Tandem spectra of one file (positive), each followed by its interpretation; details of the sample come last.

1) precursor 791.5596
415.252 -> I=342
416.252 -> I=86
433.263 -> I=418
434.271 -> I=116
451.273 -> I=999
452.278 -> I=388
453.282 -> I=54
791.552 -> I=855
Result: Ion formula probably C48H80KO6+. This ion alone may not settle the call. Much of the strong signal is not assigned to this ion. It comes off at 6.9 min.

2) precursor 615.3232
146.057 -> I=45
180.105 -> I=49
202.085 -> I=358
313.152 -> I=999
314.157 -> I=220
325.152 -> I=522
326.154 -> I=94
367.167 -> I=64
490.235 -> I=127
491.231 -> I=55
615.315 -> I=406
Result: [M+Na]+ of C33H44N4O6; best candidate, uncertain: Urobilinogen, CCC1=C(C)C(Cc2[nH]c(Cc3[nH]c(CC4NC(=O)C(C)=C4CC)c(C)c3CCC(=O)O)c(CCC(=O)O)c2C)NC1=O. This scan alone may not settle the call. Estimated probability 0.57. It comes off at 5.3 min.
Structure candidates for C33H44N4O6 [M+Na]+, most likely first: Urobilinogen, CCC1=C(C)C(Cc2[nH]c(Cc3[nH]c(CC4NC(=O)C(C)=C4CC)c(C)c3CCC(=O)O)c(CCC(=O)O)c2C)NC1=O 0.57; CCC1=C(C)C(Cc2[nH]c(Cc3[nH]c(CC4NC(=O)C(CC)=C4C)c(C)c3CCC(=O)O)c(CCC(=O)O)c2C)NC1=O 0.06; not listed 0.37
Peak assignments: 615.315 = precursor; 202.085 = C12H12NO2+

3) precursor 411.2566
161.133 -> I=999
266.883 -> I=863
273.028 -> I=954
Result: Composition C24H36NaO4+; not identified further. This scan alone may not settle the call. It comes off at 5.8 min.

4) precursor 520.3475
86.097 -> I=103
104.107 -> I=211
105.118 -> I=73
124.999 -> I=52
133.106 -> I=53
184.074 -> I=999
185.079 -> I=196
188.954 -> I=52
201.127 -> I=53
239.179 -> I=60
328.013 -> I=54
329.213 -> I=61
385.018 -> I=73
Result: Probably LPC 18:2, C26H50NO7P, as [M+H]+. Estimated probability 0.80. It comes off at 6.3 min.
Peak assignments: 239.179 = C18H23+; 201.127 = C14H17O+; 124.999 = C2H6O4P+; 104.107 = C5H14NO+; 86.097 = C5H12N+

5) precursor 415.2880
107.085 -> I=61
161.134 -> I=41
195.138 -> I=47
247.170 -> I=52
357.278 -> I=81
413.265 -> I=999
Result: Ion formula probably C24H40NaO4+. This scan alone may not settle the call. It comes off at 5.6 min.

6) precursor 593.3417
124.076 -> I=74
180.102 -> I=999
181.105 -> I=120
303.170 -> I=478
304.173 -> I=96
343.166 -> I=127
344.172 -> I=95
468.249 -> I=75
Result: Likely formula C33H44N4O6 ([M+H]+, ion C33H45N4O6+). This scan alone may not settle the call. Estimated probability 0.75. It comes off at 5.3 min.
Structure candidates for C33H44N4O6 [M+H]+, most likely first: Urobilinogen, CCC1=C(C)C(Cc2[nH]c(Cc3[nH]c(CC4NC(=O)C(C)=C4CC)c(C)c3CCC(=O)O)c(CCC(=O)O)c2C)NC1=O 0.34; CCC1=C(C)C(Cc2[nH]c(Cc3[nH]c(CC4NC(=O)C(CC)=C4C)c(C)c3CCC(=O)O)c(CCC(=O)O)c2C)NC1=O 0.04; not listed 0.62
Peak assignments: 344.172 = C22H22N3O+; 180.102 = C10H14NO2+; 124.076 = C7H10NO+

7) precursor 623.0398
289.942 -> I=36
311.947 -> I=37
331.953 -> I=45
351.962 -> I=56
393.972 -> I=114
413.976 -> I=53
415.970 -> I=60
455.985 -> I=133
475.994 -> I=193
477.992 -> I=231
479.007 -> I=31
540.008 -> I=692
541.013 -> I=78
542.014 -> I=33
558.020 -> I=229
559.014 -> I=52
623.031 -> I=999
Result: Likely inorganic or metal-containing ion. This scan alone may not settle the call. Estimated probability 0.74. It comes off at 6.9 min.

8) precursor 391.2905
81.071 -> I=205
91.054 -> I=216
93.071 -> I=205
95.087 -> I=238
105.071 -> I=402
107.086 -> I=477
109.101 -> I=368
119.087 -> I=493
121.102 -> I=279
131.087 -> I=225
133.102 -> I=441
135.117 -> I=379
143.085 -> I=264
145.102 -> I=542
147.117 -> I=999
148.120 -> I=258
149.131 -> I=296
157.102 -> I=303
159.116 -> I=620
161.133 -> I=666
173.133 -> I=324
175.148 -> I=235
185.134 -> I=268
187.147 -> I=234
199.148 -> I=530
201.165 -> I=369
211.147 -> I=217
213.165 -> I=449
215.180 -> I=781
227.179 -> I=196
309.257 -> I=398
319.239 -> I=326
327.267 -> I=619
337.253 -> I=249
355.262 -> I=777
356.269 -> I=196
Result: Likely formula C24H38O4 ([M+H]+, ion C24H39O4+). Estimated probability 0.83. It comes off at 5.5 min.
Structure candidates for C24H38O4 [M+H]+, most likely first: 3alpha,12beta-Dihydroxy-5beta-chol-9(11)-en-24-oic Acid, CC(CCC(=O)O)C1CCC2C3CCC4CC(O)CCC4(C)C3=CC(O)C12C 0.30; 7beta-Hydroxy-12-oxo-5beta-cholan-24-oic Acid, CC(CCC(=O)O)C1CCC2C3C(O)CC4CCCCC4(C)C3CC(=O)C12C 0.08; 3a,7k-chenodeoxy-cholic-acid, CC(CCC(=O)O)C1CCC2C3C(=O)CC4CC(O)CCC4(C)C3CCC12C 0.05; CC(CC(O)C(=O)O)C1CCC2C3CCC4CCCCC4(C)C3CC(=O)C12C 0.04; not listed 0.53
Peak assignments: 355.262 = C24H35O2+ (loss of 2 H2O); 337.253 = C24H33O+ (loss of 3 H2O); 327.267 = C23H35O+ (loss of CH2O2 + H2O); 319.239 = C24H31+ (loss of H8O4); 309.257 = C23H33+ (loss of CH6O4); 227.179 = C17H23+ (loss of C7H16O4); 215.180 = C16H23+ (loss of C8H16O4); 213.165 = C16H21+ (loss of C8H18O4); 211.147 = C16H19+ (loss of C8H20O4); 201.165 = C15H21+ (loss of C9H18O4); 199.148 = C15H19+ (loss of C9H20O4); 187.147 = C14H19+; 175.148 = C13H19+; 173.133 = C13H17+; 161.133 = C12H17+; 159.116 = C12H15+; 157.102 = C12H13+; 149.131 = C11H17+; 147.117 = C11H15+; 143.085 = C11H11+; 135.117 = C10H15+; 133.102 = C10H13+; 121.102 = C9H13+; 119.087 = C9H11+; 109.101 = C8H13+; 107.086 = C8H11+; 105.071 = C8H9+; 95.087 = C7H11+; 93.071 = C7H9+; 91.054 = C7H7+; 81.071 = C6H9+

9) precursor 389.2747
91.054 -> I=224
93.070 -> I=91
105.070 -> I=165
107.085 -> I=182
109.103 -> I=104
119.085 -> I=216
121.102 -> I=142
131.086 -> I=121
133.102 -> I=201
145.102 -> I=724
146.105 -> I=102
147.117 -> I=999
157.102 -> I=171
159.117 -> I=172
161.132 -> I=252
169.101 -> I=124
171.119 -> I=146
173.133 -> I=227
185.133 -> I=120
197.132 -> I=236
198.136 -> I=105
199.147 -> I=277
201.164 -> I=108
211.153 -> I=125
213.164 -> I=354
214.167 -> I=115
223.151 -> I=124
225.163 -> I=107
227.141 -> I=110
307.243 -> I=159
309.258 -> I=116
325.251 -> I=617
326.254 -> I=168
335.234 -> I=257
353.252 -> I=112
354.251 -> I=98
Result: [M+H]+ of C24H36O4; best candidate, uncertain: 3,12-Diketocholanic acid, CC(CCC(=O)O)C1CCC2C3CCC4CC(=O)CCC4(C)C3CC(=O)C12C. Likely class: Steroids and steroid derivatives. Estimated probability 0.67. It comes off at 5.8 min.
Structure candidates for C24H36O4 [M+H]+, most likely first: 3,12-Diketocholanic acid, CC(CCC(=O)O)C1CCC2C3CCC4CC(=O)CCC4(C)C3CC(=O)C12C 0.67; 7,12-Dioxo-5beta-cholan-24-oic acid, CC(CCC(=O)O)C1CCC2C3C(=O)CC4CCCCC4(C)C3CC(=O)C12C 0.03; not listed 0.30
Peak assignments: 335.234 = C24H31O+ (loss of 3 H2O); 325.251 = C23H33O+ (loss of CH2O2 + H2O); 309.258 = C23H33+ (loss of CH4O4); 307.243 = C23H31+ (loss of CH6O4); 227.141 = C16H19O+ (loss of C8H18O3); 225.163 = C17H21+ (loss of C7H16O4); 213.164 = C16H21+ (loss of C8H16O4); 201.164 = C15H21+ (loss of C9H16O4); 199.147 = C15H19+ (loss of C9H18O4); 197.132 = C15H17+ (loss of C9H20O4); 185.133 = C14H17+; 173.133 = C13H17+; 169.101 = C13H13+; 161.132 = C12H17+; 159.117 = C12H15+; 157.102 = C12H13+; 147.117 = C11H15+; 145.102 = C11H13+; 133.102 = C10H13+; 131.086 = C10H11+; 121.102 = C9H13+; 119.085 = C9H11+; 107.085 = C8H11+; 105.070 = C8H9+; 93.070 = C7H9+; 91.054 = C7H7+

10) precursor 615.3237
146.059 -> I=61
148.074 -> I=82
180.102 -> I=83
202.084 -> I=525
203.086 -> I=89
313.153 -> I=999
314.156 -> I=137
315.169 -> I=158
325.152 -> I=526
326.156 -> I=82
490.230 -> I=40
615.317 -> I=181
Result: [M+Na]+ of C33H44N4O6; best candidate, uncertain: Urobilinogen, CCC1=C(C)C(Cc2[nH]c(Cc3[nH]c(CC4NC(=O)C(C)=C4CC)c(C)c3CCC(=O)O)c(CCC(=O)O)c2C)NC1=O. This scan alone may not settle the call. Estimated probability 0.57. It comes off at 5.3 min.
Structure candidates for C33H44N4O6 [M+Na]+, most likely first: Urobilinogen, CCC1=C(C)C(Cc2[nH]c(Cc3[nH]c(CC4NC(=O)C(C)=C4CC)c(C)c3CCC(=O)O)c(CCC(=O)O)c2C)NC1=O 0.57; CCC1=C(C)C(Cc2[nH]c(Cc3[nH]c(CC4NC(=O)C(CC)=C4C)c(C)c3CCC(=O)O)c(CCC(=O)O)c2C)NC1=O 0.06; not listed 0.37
Peak assignments: 615.317 = precursor; 180.102 = C10H14NO2+; 146.059 = C9H8NO+

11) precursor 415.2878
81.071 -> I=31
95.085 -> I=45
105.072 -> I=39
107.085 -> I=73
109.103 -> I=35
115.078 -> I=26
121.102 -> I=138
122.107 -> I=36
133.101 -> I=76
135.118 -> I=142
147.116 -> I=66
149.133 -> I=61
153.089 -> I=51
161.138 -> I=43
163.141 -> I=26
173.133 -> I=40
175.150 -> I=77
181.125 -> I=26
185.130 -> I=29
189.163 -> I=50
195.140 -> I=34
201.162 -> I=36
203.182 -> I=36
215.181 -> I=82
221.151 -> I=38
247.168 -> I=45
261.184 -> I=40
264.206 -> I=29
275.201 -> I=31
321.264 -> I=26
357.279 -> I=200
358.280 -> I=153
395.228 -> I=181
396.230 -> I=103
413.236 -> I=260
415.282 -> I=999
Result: Ion formula probably C24H40NaO4+. Likely class: Steroids and steroid derivatives. This scan alone may not settle the call. Estimated probability 0.89. It comes off at 6.0 min.
Peak assignments: 415.282 = precursor; 357.279 = C24H37O2+ (loss of H3NaO2); 275.201 = C18H27O2+ (loss of C6H13NaO2); 189.163 = C14H21+; 173.133 = C13H17+; 149.133 = C11H17+; 147.116 = C11H15+; 135.118 = C10H15+; 133.101 = C10H13+; 121.102 = C9H13+; 107.085 = C8H11+; 95.085 = C7H11+; 81.071 = C6H9+

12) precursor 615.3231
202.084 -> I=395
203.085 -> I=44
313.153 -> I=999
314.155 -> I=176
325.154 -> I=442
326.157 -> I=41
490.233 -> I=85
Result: [M+Na]+ of C33H44N4O6; best candidate, uncertain: Urobilinogen, CCC1=C(C)C(Cc2[nH]c(Cc3[nH]c(CC4NC(=O)C(C)=C4CC)c(C)c3CCC(=O)O)c(CCC(=O)O)c2C)NC1=O. Likely class: Tetrapyrroles and derivatives. This scan alone may not settle the call. Estimated probability 0.61. It comes off at 5.3 min.
Structure candidates for C33H44N4O6 [M+Na]+, most likely first: Urobilinogen, CCC1=C(C)C(Cc2[nH]c(Cc3[nH]c(CC4NC(=O)C(C)=C4CC)c(C)c3CCC(=O)O)c(CCC(=O)O)c2C)NC1=O 0.61; CCC1=C(C)C(Cc2[nH]c(Cc3[nH]c(CC4NC(=O)C(CC)=C4C)c(C)c3CCC(=O)O)c(CCC(=O)O)c2C)NC1=O 0.06; not listed 0.33

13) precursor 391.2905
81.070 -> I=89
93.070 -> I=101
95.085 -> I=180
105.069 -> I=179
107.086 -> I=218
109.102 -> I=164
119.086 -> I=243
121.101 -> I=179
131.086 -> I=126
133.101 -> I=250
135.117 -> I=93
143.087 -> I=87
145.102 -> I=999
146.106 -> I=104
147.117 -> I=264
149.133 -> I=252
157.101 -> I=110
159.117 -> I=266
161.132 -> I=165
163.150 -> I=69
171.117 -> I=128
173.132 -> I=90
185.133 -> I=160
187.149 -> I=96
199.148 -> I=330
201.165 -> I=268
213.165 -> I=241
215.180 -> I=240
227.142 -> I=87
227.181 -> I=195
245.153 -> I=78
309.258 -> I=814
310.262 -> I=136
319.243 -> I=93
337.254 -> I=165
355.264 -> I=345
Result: Likely formula C24H38O4 ([M+H]+, ion C24H39O4+). Likely class: Steroids and steroid derivatives. This scan alone may not settle the call. Estimated probability 0.77. It comes off at 5.7 min.
Structure candidates for C24H38O4 [M+H]+, most likely first: Apocholic acid, CC(CCC(=O)O)C1CCC2=C3CCC4CC(O)CCC4(C)C3CC(O)C21C 0.30; CC(CCC(=O)O)C1CCC2C3CCC4CCCCC4(C)C3C(=O)C(O)C12C 0.06; 3beta-Hydroxy-11-oxo-5beta-cholan-24-oic Acid, CC(CCC(=O)O)C1CCC2C3CCC4CC(O)CCC4(C)C3C(=O)CC12C 0.05; 3a,7k-chenodeoxy-cholic-acid, CC(CCC(=O)O)C1CCC2C3C(=O)CC4CC(O)CCC4(C)C3CCC12C 0.03; not listed 0.56
Peak assignments: 355.264 = C24H35O2+ (loss of 2 H2O); 337.254 = C24H33O+ (loss of 3 H2O); 319.243 = C24H31+ (loss of H8O4); 309.258 = C23H33+ (loss of CH6O4); 245.153 = C16H21O2+ (loss of C8H18O2); 215.180 = C16H23+ (loss of C8H16O4); 213.165 = C16H21+ (loss of C8H18O4); 201.165 = C15H21+ (loss of C9H18O4); 199.148 = C15H19+ (loss of C9H20O4); 187.149 = C14H19+; 185.133 = C14H17+; 173.132 = C13H17+; 171.117 = C13H15+; 161.132 = C12H17+; 159.117 = C12H15+; 157.101 = C12H13+; 149.133 = C11H17+; 147.117 = C11H15+; 145.102 = C11H13+; 135.117 = C10H15+; 133.101 = C10H13+; 131.086 = C10H11+; 121.101 = C9H13+; 119.086 = C9H11+; 109.102 = C8H13+; 107.086 = C8H11+; 105.069 = C8H9+; 95.085 = C7H11+; 93.070 = C7H9+; 81.070 = C6H9+

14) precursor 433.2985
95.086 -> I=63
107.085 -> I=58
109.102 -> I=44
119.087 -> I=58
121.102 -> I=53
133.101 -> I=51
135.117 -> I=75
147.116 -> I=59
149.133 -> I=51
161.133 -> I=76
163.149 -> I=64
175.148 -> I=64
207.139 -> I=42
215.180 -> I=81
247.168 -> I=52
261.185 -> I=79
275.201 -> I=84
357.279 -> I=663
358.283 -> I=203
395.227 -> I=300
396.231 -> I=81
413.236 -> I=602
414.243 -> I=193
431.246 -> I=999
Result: Ion formula probably C24H42NaO5+. This ion alone may not settle the call. Much of the strong signal is not assigned to this ion. It comes off at 6.0 min.

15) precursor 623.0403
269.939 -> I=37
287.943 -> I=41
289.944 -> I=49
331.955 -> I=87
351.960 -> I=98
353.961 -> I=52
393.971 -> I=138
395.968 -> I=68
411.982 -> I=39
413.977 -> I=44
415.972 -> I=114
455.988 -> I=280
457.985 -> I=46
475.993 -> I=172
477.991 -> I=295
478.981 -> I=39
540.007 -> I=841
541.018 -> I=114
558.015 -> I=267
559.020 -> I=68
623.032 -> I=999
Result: Likely inorganic or metal-containing ion. This scan alone may not settle the call. Estimated probability 0.72. It comes off at 6.3 min.

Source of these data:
Species: Homo sapiens
Acquired on: maXis
Preparation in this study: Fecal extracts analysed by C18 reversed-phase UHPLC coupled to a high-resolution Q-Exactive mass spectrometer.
Clinical group: inflammatory bowel disease
Material: feces
Project: IBD Severity Part 2 Human Samples
